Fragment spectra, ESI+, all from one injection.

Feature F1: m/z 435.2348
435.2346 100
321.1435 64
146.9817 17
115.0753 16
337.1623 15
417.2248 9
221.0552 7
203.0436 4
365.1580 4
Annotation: Low-mass fragments fit 115.0753 C6H11O2+. No confident formula. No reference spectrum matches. RT = 10.2 min

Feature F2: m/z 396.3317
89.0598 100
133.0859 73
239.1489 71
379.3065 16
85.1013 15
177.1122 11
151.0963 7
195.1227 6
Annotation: Low-mass fragments fit 151.0963 C6H15O4+, 133.0859 C6H13O3+, 89.0598 C4H9O2+, 85.1013 C6H13+. Often a marker: 133.0859 (polyethylene glycol unit), 89.0598 (polyethylene glycol unit); isomers are possible. No confident formula. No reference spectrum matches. RT = 10.3 min

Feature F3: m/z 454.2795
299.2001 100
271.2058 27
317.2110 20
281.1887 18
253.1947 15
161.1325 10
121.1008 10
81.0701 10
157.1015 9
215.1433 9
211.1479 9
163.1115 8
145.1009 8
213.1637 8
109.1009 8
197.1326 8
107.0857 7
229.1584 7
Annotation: Low-mass fragments fit 163.1115 C11H15O+, 161.1325 C12H17+, 157.1015 C12H13+, 145.1009 C11H13+, 121.1008 C9H13+, 109.1009 C8H13+, 107.0857 C8H11+, 81.0701 C6H9+. No confident formula. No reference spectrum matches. RT = 10.3 min

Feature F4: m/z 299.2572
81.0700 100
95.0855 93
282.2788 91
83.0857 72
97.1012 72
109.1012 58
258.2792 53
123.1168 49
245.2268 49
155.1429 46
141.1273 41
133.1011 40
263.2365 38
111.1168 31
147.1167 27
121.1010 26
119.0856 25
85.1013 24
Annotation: Low-mass fragments fit 155.1429 C10H19O+, 141.1273 C9H17O+, 123.1168 C9H15+, 111.1168 C8H15+, 109.1012 C8H13+, 97.1012 C7H13+, 95.0855 C7H11+, 85.1013 C6H13+, 83.0857 C6H11+, 81.0700 C6H9+. No confident formula. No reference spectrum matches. RT = 10.0 min

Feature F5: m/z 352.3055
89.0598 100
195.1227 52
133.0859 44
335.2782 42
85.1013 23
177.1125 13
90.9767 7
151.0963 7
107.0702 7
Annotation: Low-mass fragments fit 151.0963 C6H15O4+, 133.0859 C6H13O3+, 107.0702 C4H11O3+, 89.0598 C4H9O2+, 85.1013 C6H13+. Often a marker: 133.0859 (polyethylene glycol unit), 89.0598 (polyethylene glycol unit); isomers are possible. No confident formula. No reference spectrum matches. RT = 10.4 min

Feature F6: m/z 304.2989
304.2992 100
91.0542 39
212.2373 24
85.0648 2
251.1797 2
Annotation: Low-mass fragments fit 91.0542 C7H7+, 85.0648 C5H9O+. Often a marker: 91.0542 (benzyl or tropylium); isomers are possible. No confident formula. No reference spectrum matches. RT = 10.2 min

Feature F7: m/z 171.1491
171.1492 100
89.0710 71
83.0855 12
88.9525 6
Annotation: Low-mass fragments fit 89.0710 C3H9N2O+, 83.0855 C6H11+. No confident formula. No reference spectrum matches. RT = 10.0 min

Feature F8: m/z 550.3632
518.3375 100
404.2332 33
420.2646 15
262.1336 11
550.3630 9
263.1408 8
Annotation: No confident formula. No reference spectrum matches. RT = 10.0 min

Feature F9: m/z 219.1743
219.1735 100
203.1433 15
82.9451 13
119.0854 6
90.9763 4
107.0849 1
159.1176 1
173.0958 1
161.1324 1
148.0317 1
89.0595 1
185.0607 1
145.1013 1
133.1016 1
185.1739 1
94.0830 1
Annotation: Low-mass fragments fit 161.1324 C12H17+, 145.1013 C11H13+, 119.0854 C9H11+. No confident formula. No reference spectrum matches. RT = 10.3 min

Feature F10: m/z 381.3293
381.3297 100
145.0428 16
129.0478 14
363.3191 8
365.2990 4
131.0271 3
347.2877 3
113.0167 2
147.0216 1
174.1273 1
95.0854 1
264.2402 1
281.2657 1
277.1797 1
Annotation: Low-mass fragments fit 174.1273 C12H16N+, 95.0854 C7H11+. No confident formula. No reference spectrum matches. RT = 10.4 min

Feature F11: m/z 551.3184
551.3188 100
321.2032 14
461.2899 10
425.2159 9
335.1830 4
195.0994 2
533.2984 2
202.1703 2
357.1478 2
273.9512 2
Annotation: No confident formula. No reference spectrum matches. RT = 10.2 min

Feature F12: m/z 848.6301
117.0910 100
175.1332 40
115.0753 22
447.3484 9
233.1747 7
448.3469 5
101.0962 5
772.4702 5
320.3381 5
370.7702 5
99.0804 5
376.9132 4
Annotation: Low-mass fragments fit 117.0910 C6H13O2+, 115.0753 C6H11O2+. No confident formula. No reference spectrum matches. RT = 10.3 min

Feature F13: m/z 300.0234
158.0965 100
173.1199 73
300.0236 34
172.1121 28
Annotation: No confident formula. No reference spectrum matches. RT = 10.2 min

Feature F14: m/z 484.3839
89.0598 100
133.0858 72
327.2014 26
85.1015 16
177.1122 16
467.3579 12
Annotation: Low-mass fragments fit 133.0858 C6H13O3+, 89.0598 C4H9O2+, 85.1015 C6H13+. Often a marker: 133.0858 (polyethylene glycol unit), 89.0598 (polyethylene glycol unit); isomers are possible. No confident formula. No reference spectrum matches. RT = 10.3 min

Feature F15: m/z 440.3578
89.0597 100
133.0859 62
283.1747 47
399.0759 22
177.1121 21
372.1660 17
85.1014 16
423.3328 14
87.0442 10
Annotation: Low-mass fragments fit 133.0859 C6H13O3+, 89.0597 C4H9O2+, 87.0442 C4H7O2+, 85.1014 C6H13+. Often a marker: 133.0859 (polyethylene glycol unit), 89.0597 (polyethylene glycol unit); isomers are possible. No confident formula. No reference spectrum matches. RT = 10.3 min

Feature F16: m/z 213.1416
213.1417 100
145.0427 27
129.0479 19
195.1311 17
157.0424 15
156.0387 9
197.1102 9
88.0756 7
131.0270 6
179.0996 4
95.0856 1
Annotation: No confident formula. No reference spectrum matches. RT = 10.0 min

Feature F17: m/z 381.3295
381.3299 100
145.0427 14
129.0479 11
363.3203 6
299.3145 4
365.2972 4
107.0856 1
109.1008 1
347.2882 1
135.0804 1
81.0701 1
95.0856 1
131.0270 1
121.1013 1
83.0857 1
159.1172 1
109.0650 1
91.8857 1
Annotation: Low-mass fragments fit 159.1172 C12H15+, 135.0804 C9H11O+, 121.1013 C9H13+, 109.1008 C8H13+, 109.0650 C7H9O+, 107.0856 C8H11+, 95.0856 C7H11+, 83.0857 C6H11+, 81.0701 C6H9+. No confident formula. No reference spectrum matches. RT = 9.9 min

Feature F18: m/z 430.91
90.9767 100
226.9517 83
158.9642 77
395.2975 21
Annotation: Reads as inorganic or metal-containing ion. Estimated probability 0.80. RT = 10.1 min

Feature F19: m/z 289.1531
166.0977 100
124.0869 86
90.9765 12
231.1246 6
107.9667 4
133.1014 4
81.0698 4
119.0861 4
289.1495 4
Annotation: Low-mass fragments fit 166.0977 C8H12N3O+, 124.0869 C6H10N3+. No confident formula. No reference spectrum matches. RT = 10.3 min

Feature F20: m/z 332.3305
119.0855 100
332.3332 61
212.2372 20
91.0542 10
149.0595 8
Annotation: Low-mass fragments fit 119.0855 C9H11+, 91.0542 C7H7+. No confident formula. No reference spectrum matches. RT = 10.2 min

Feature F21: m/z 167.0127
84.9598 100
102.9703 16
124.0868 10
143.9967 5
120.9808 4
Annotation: Reads as calcium adduct ion (CaC5H7N2O2+). Estimated probability 0.89. RT = 9.9 min

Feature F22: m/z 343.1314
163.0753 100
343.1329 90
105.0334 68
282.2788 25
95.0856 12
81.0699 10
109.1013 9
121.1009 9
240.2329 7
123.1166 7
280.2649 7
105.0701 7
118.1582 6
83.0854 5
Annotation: Low-mass fragments fit 123.1166 C9H15+, 121.1009 C9H13+, 109.1013 C8H13+, 105.0701 C8H9+, 95.0856 C7H11+, 83.0854 C6H11+, 81.0699 C6H9+. No confident formula. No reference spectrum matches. RT = 10.1 min

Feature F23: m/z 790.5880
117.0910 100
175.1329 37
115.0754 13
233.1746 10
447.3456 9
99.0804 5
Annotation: Low-mass fragments fit 117.0910 C6H13O2+, 115.0754 C6H11O2+, 99.0804 C6H11O+. No confident formula. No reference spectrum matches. RT = 10.1 min

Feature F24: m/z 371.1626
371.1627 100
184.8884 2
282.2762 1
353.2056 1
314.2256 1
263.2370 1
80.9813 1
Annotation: Reads as siloxane background ion. This scan alone may not settle the call. Estimated probability 0.93. RT = 10.4 min

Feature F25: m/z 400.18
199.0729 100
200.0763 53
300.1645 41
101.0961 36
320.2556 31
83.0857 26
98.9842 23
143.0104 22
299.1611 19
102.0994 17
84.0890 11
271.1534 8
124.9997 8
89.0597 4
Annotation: Low-mass fragments fit 101.0961 C6H13O+, 83.0857 C6H11+. No confident formula. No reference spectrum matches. RT = 10.4 min

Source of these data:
Source given for the study: environmental samples
Mass spectrometer: Q Exactive
Preparation in this study: Seawater dissolved organic matter extracted by solid phase extraction on PPL cartridges; analysed by LC-MS/MS on a Q Exactive.
Material: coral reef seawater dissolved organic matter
Extract: PPL solid phase extraction
Setting: coral reef
Project: Coral Reef DOM - HRAMP
